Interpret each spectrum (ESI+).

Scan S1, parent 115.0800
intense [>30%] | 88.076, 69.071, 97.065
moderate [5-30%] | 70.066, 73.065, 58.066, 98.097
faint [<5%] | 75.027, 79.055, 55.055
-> Not annotated. It comes off at 149 s.

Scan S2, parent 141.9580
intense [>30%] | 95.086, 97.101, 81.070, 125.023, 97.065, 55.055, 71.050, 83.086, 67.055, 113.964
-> Mass differences fit CO to 113.964. It comes off at 146 s.

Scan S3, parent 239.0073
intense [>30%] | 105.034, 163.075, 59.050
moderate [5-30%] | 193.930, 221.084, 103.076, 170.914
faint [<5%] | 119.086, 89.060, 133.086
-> Tentative composition C5H13KO6P+. This ion alone may not settle the call. Some main peaks are unassigned, so the spectrum may be mixed. It comes off at 148 s.

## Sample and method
Organisms in the study include: Bacteria, Fungi
Mass spectrometer: Q Exactive Plus
Setting: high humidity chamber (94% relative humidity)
Material: building material coupon swab
Title: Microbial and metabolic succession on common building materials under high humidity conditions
